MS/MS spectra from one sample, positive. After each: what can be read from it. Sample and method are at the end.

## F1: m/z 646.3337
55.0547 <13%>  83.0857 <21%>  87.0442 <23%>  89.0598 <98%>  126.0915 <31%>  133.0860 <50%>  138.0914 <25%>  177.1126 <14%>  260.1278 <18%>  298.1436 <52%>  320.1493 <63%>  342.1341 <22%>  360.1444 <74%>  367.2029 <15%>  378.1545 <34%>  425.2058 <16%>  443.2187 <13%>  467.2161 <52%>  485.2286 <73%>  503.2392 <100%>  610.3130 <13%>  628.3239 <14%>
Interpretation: Neutral losses: H2O to 628.3239, 2 H2O to 610.3130. By mass alone: 138.0914 C8H12NO+, 126.0915 C7H12NO+, 89.0598 C4H9O2+, 87.0442 C4H7O2+, 83.0857 C6H11+, 55.0547 C4H7+. Commonly read as 89.0598 (polyethylene glycol unit), though other structures fit. Tentative formulas, best first: C33H48N3O10+, score 0.22. tR 3.9 min.

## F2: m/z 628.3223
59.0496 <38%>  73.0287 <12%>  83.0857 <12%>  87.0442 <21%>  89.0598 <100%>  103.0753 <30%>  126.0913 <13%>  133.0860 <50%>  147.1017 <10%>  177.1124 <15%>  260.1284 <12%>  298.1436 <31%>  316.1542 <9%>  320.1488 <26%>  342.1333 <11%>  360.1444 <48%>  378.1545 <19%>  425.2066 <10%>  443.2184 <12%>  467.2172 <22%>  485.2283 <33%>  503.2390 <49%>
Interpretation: Tentative formulas, best first: C31H51NO10P+, score 0.63; C33H46N3O9+, score 0.22. Top candidate: [M+H]+ of C31H50NO10P. Assuming C31H51NO10P+: fragments: 503.2390 C24H40O9P+, 485.2283 C24H38O8P+, 467.2172 C24H36O7P+, 443.2184 C22H36O7P+, 425.2066 C22H34O6P+, 378.1545 C19H24NO7+, 360.1444 C19H22NO6+, 342.1333 C19H20NO5+, 320.1488 C17H22NO5+, 316.1542 C18H22NO4+, 298.1436 C18H20NO3+, 260.1284 C15H18NO3+, 177.1124 C8H17O4+, 147.1017 C7H15O3+, 126.0913 C7H12NO+, 103.0753 C5H11O2+, 89.0598 C4H9O2+, 87.0442 C4H7O2+, 83.0857 C6H11+, 73.0287 C3H5O2+, 59.0496 C3H7O+. tR 4.0 min.

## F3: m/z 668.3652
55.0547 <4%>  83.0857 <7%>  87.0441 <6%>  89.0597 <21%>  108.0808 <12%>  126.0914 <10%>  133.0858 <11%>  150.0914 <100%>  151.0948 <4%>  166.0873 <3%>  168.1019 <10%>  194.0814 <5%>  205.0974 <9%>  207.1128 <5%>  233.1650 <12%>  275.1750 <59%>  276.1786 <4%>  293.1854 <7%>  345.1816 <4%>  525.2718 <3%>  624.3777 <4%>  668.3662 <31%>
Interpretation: By mass alone: 150.0914 C9H12NO+, 126.0914 C7H12NO+, 108.0808 C7H10N+, 89.0597 C4H9O2+, 87.0441 C4H7O2+, 83.0857 C6H11+. Commonly read as 89.0597 (polyethylene glycol unit), though other structures fit. tR 4.1 min.

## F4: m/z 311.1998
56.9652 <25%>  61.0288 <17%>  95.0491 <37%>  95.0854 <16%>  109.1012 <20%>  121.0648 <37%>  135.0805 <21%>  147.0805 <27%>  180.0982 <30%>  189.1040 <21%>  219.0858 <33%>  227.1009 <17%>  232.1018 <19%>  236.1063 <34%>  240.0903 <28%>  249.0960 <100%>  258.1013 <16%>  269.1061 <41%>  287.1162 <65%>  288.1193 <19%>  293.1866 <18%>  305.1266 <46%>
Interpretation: Best ion formula, uncertain: C21H27O2+. Much of the strong signal is not assigned to this ion. tR 4.4 min.

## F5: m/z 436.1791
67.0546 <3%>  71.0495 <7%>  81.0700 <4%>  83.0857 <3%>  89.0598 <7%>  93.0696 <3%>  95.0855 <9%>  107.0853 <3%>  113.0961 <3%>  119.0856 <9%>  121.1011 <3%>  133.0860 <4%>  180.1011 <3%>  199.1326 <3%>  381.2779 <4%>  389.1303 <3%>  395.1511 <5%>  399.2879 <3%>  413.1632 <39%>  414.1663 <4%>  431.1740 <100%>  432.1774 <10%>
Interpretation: By mass alone: 119.0856 C9H11+, 95.0855 C7H11+, 89.0598 C4H9O2+, 71.0495 C4H7O+. tR 4.5 min.

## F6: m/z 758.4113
55.0548 <6%> [C4H7+]  73.0287 <10%> [C3H5O2+]  79.0544 <6%> [C6H7+]  83.0854 <9%> [C6H11+]  87.0441 <17%> [C4H7O2+]  89.0597 <54%>  103.0542 <6%> [C8H7+]  105.0699 <56%> [C8H9+]  108.0810 <13%> [C7H10N+]  120.0808 <51%> [C8H10N+]  126.0913 <18%> [C7H12NO+]  133.0858 <31%>  150.0914 <100%> [C9H12NO+]  166.0873 <9%> [C9H12NO2+]  168.1021 <13%> [C9H14NO2+]  177.1119 <7%>  233.1649 <11%> [C14H21N2O+]  275.1751 <45%> [C16H23N2O2+]  293.1849 <9%>  345.1812 <27%> [C19H25N2O4+]  470.2641 <11%> [C26H36N3O5+]  758.4124 <14%> [precursor]
Interpretation: Best ion formula, uncertain: C42H56N5O8+. Confidence 0.59. tR 4.5 min.

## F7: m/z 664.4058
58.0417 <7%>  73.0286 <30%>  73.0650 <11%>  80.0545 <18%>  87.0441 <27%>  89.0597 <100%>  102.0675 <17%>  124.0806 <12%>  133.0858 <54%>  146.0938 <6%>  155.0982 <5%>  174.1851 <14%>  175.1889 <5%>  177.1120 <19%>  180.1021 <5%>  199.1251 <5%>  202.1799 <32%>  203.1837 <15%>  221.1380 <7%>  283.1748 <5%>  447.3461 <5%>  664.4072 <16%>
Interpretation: By mass alone: 174.1851 C10H24NO+, 89.0597 C4H9O2+, 87.0441 C4H7O2+, 73.0650 C4H9O+, 73.0286 C3H5O2+. Commonly read as 89.0597 (polyethylene glycol unit), though other structures fit. Tentative formulas, best first: C36H58NO10+, score 0.39; C33H62NO10S+, score 0.13. tR 4.6 min.

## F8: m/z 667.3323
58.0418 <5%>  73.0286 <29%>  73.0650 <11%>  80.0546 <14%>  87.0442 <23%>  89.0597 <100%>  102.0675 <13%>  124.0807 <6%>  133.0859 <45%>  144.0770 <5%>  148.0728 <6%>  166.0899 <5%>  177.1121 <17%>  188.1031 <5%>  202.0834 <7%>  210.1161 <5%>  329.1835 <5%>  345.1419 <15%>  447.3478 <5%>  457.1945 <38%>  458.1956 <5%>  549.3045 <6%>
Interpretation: By mass alone: 89.0597 C4H9O2+, 87.0442 C4H7O2+, 73.0650 C4H9O+, 73.0286 C3H5O2+. Commonly read as 89.0597 (polyethylene glycol unit), though other structures fit. tR 4.6 min.

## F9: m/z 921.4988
81.0336 <40%> [C5H5O+]  123.0440 <21%> [C7H7O2+]  157.1012 <21%> [C12H13+]  171.1167 <29%> [C13H15+]  187.1479 <20%> [C14H19+]  213.1278 <17%> [C15H17O+]  239.1435 <17%> [C17H19O+]  243.1374 <18%> [C16H19O2+]  257.1531 <24%> [C17H21O2+]  265.1581 <18%> [C19H21O+]  273.1844 <34%> [C18H25O2+]  285.1480 <22%> [C18H21O3+]  303.1577 <55%> [C18H23O4+]  325.1802 <17%> [C21H25O3+]  337.2161 <23%> [C23H29O2+]  343.1901 <18%> [C21H27O4+]  355.2268 <100%> [C23H31O3+]  365.2111 <19%> [C24H29O3+]  367.1909 <20%> [C23H27O4+]  385.2017 <21%> [C23H29O5+]  425.2321 <36%> [C26H33O5+]  461.2523 <18%> [C26H37O7+]
Interpretation: Best ion formula, uncertain: C52H73O14+. Confidence 0.70. tR 4.6 min.

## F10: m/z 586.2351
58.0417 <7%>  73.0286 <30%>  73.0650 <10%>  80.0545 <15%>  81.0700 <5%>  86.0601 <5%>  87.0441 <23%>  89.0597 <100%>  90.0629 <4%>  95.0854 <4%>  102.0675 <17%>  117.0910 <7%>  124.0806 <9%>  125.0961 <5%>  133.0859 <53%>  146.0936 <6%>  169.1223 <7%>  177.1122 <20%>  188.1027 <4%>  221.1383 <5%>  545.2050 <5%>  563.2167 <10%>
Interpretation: Tentative formulas, best first: C23H40NO16+, score 0.55. Assuming C23H40NO16+: fragment formulas: 545.2050 C21H37O16+, 221.1383 C10H21O5+, 177.1122 C8H17O4+, 169.1223 C10H17O2+, 125.0961 C8H13O+, 117.0910 C6H13O2+, 95.0854 C7H11+, 89.0597 C4H9O2+, 87.0441 C4H7O2+, 81.0700 C6H9+, 73.0650 C4H9O+, 73.0286 C3H5O2+. tR 4.6 min.

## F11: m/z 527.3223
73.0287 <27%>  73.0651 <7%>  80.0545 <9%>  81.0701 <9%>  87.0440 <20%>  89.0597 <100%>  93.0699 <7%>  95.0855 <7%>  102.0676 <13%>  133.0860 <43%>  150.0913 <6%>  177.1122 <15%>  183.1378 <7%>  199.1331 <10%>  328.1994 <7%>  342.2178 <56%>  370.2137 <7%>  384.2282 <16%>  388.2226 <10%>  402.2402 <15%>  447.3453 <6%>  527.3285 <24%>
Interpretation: By mass alone: 95.0855 C7H11+, 93.0699 C7H9+, 89.0597 C4H9O2+, 87.0440 C4H7O2+, 81.0701 C6H9+, 73.0651 C4H9O+, 73.0287 C3H5O2+. Commonly read as 89.0597 (polyethylene glycol unit), though other structures fit. tR 4.7 min.

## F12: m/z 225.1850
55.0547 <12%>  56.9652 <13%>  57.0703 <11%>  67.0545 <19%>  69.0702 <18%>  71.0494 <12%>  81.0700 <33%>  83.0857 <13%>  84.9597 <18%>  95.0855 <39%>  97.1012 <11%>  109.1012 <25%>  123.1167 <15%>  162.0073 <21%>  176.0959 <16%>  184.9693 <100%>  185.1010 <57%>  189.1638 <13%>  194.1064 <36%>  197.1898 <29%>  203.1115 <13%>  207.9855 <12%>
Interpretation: Composition C14H25O2+; not identified further. Much of the strong signal is not assigned to this ion. tR 4.8 min.

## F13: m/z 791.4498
67.0546 <7%> [C5H7+]  73.0287 <7%> [C3H5O2+]  73.0650 <5%> [C4H9O+]  81.0700 <17%> [C6H9+]  87.0440 <24%> [C4H7O2+]  89.0597 <100%>  91.0542 <7%> [C7H7+]  93.0699 <6%> [C7H9+]  95.0854 <6%> [C7H11+]  97.0648 <5%> [C6H9O+]  105.0704 <7%> [C8H9+]  107.0854 <8%> [C8H11+]  119.0856 <5%> [C9H11+]  121.1012 <6%> [C9H13+]  133.0857 <53%>  177.1125 <9%>  243.2619 <5%>  383.2190 <17%> [C22H32NaO4+]  407.2228 <6%> [C26H31O4+]  431.2773 <43%>  447.3454 <6%>  519.7091 <5%>
Interpretation: Best ion formula, uncertain: C48H64NaO8+. Another ion of the same compound would help confirm this. Confidence 0.80. tR 4.9 min.

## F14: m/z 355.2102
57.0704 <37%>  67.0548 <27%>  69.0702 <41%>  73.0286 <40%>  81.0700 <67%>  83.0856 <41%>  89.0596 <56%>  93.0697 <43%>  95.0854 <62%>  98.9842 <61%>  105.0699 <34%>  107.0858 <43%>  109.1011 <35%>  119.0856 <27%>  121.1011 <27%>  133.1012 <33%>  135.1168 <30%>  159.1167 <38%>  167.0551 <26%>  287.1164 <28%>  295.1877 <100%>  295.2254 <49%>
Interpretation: By mass alone: 159.1167 C12H15+, 135.1168 C10H15+, 121.1011 C9H13+, 119.0856 C9H11+, 109.1011 C8H13+, 107.0858 C8H11+, 105.0699 C8H9+, 95.0854 C7H11+, 93.0697 C7H9+, 89.0596 C4H9O2+, 83.0856 C6H11+, 81.0700 C6H9+, 73.0286 C3H5O2+, 69.0702 C5H9+, 67.0548 C5H7+, 57.0704 C4H9+. Commonly read as 89.0596 (polyethylene glycol unit), though other structures fit. tR 5.1 min.

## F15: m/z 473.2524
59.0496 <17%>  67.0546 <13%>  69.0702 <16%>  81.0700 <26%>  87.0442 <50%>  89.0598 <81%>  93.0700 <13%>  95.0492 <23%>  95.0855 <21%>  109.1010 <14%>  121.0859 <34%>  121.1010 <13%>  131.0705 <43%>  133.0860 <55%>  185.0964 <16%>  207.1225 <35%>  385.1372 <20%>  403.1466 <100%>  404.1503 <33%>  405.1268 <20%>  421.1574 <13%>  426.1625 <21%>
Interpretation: By mass alone: 131.0705 C6H11O3+, 121.1010 C9H13+, 121.0859 C5H13O3+, 109.1010 C8H13+, 95.0855 C7H11+, 95.0492 C6H7O+, 93.0700 C7H9+, 89.0598 C4H9O2+, 87.0442 C4H7O2+, 81.0700 C6H9+, 69.0702 C5H9+, 67.0546 C5H7+, 59.0496 C3H7O+. Commonly read as 89.0598 (polyethylene glycol unit), though other structures fit. tR 5.1 min.

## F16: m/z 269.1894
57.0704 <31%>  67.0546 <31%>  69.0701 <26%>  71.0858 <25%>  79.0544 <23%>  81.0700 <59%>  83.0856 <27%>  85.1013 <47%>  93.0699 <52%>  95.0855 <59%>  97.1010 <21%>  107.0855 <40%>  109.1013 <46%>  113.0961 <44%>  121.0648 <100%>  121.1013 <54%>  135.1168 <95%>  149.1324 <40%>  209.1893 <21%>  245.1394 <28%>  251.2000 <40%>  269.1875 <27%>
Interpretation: Tentative formulas, best first: C19H25O+, score 0.80. Assuming C19H25O+: fragments: 149.1324 C11H17+, 135.1168 C10H15+, 121.1013 C9H13+, 121.0648 C8H9O+, 113.0961 C7H13O+, 109.1013 C8H13+, 107.0855 C8H11+, 97.1010 C7H13+, 95.0855 C7H11+, 93.0699 C7H9+, 85.1013 C6H13+, 83.0856 C6H11+, 81.0700 C6H9+, 79.0544 C6H7+, 71.0858 C5H11+, 69.0701 C5H9+, 67.0546 C5H7+, 57.0704 C4H9+. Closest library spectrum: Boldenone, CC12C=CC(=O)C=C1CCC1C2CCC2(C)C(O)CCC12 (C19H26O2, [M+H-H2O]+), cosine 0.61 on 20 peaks; too weak to name it. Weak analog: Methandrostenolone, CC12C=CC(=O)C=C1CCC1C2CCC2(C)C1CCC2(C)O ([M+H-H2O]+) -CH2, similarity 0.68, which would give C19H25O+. tR 5.4 min.

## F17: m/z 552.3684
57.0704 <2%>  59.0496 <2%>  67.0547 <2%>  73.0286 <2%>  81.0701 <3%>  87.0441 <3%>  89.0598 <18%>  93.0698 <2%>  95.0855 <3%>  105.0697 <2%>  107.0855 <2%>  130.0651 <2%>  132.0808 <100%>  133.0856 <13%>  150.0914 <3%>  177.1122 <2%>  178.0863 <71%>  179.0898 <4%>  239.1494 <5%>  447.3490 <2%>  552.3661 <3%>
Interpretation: By mass alone: 132.0808 C9H10N+, 89.0598 C4H9O2+. Commonly read as 89.0598 (polyethylene glycol unit), though other structures fit. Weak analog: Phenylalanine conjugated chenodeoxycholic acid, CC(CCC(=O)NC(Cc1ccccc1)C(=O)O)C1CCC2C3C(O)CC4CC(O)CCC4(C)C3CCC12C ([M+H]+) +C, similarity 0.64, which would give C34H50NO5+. tR 5.7 min.

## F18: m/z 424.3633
57.0704 <31%> [C4H9+]  59.0496 <43%> [C3H7O+]  71.0858 <23%> [C5H11+]  81.0700 <13%> [C6H9+]  85.1012 <17%> [C6H13+]  89.0598 <100%>  93.0699 <9%> [C7H9+]  95.0856 <15%> [C7H11+]  107.0854 <8%> [C8H11+]  109.1012 <9%> [C8H13+]  123.1167 <9%> [C9H15+]  133.0860 <45%>  135.1171 <11%> [C10H15+]  149.1327 <16%> [C11H17+]  171.1380 <8%> [C10H19O2+]  239.1488 <13%> [C10H23O6+]  305.2084 <12%>  365.1920 <13%>  365.2306 <28%>  401.1673 <22%>  407.3370 <17%> [C22H47O6+ (NH3 lost)]  419.1779 <9%>
Interpretation: [M+NH4]+ of C22H46O6; a weak lead is Laureth-5, CCCCCCCCCCCCOCCOCCOCCOCCOCCO or something close to it. Confidence 0.58. tR 5.8 min.
Ranked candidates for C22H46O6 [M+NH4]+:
  Laureth-5, CCCCCCCCCCCCOCCOCCOCCOCCOCCO 0.43
  something else 0.57

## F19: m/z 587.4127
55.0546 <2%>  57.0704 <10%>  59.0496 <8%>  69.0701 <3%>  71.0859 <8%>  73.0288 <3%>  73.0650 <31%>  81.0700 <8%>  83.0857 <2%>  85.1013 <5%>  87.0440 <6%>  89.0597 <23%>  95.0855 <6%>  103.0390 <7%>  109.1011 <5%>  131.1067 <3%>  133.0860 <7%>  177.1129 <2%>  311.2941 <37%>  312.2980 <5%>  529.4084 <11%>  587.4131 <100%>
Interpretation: By mass alone: 131.1067 C7H15O2+, 109.1011 C8H13+, 103.0390 C4H7O3+, 95.0855 C7H11+, 89.0597 C4H9O2+, 87.0440 C4H7O2+, 85.1013 C6H13+, 83.0857 C6H11+, 81.0700 C6H9+, 73.0650 C4H9O+, 73.0288 C3H5O2+, 71.0859 C5H11+, 69.0701 C5H9+, 59.0496 C3H7O+, 57.0704 C4H9+, 55.0546 C4H7+. Commonly read as 89.0597 (polyethylene glycol unit), though other structures fit. Tentative formulas, best first: C32H59O9+, score 0.29. tR 8.3 min.

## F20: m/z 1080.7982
57.0704 <25%> [C4H9+]  59.0496 <100%> [C3H7O+]  60.0531 <8%>  67.0548 <8%> [C5H7+]  69.0704 <7%> [C5H9+]  71.0857 <21%> [C5H11+]  73.0652 <7%> [C4H9O+]  81.0703 <9%> [C6H9+]  85.1013 <12%> [C6H13+]  87.0441 <23%> [C4H7O2+]  89.0598 <71%> [C4H9O2+]  91.0543 <7%> [C7H7+]  93.0701 <8%> [C7H9+]  95.0858 <9%> [C7H11+]  97.1014 <8%> [C7H13+]  115.1119 <12%> [C7H15O+]  117.0911 <16%> [C6H13O2+]  131.0855 <7%> [C10H11+]  133.0859 <33%>  173.1542 <15%> [C10H21O2+]  177.1117 <12%> [C8H17O4+]  447.3472 <7%> [C28H47O4+]
Interpretation: Likely formula C54H110O19 ([M+NH4]+, ion C54H114NO19+). Likely class: Organooxygen compounds. Confidence 0.90. tR 8.7 min.
Ranked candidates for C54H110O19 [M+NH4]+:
  CCCCCCCCCCCCCCCCCCOCCOCCOCCOCCOCCOCCOCCOCCOCCOCCOCCOCCOCCOCCOCCOCCOCCOCCO 0.44
  something else 0.56

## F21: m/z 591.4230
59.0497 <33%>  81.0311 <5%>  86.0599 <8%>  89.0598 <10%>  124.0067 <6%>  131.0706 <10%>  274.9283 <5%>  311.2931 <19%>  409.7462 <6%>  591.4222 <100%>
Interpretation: By mass alone: 131.0706 C6H11O3+, 89.0598 C4H9O2+, 86.0599 C4H8NO+, 59.0497 C3H7O+. Commonly read as 89.0598 (polyethylene glycol unit), though other structures fit. tR 9.1 min.

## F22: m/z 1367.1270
81.0701 <4%> [C6H9+]  95.0850 <3%>  135.1168 <6%> [C10H15+]  261.1832 <4%>  283.2626 <25%> [C18H35O2+]  299.2565 <28%> [C18H35O3+]  300.2611 <12%>  301.1845 <3%>  339.2671 <17%> [C24H35O+]  357.2791 <100%> [C24H37O2+]  358.2830 <16%>  400.0916 <4%>  424.2670 <4%>  1197.7781 <3%>
Interpretation: Likely formula C42H74O6 ([2M+NH4]+, ion C84H152NO12+). Another ion of the same compound would help confirm this. Confidence 0.73. tR 9.4 min.

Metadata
Organism or sample type: Homo sapiens
Instrument: Q Exactive
Study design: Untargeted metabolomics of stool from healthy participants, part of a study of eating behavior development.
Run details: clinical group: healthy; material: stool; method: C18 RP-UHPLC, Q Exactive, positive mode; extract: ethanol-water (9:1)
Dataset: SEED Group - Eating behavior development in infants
Keywords: Metabolomics
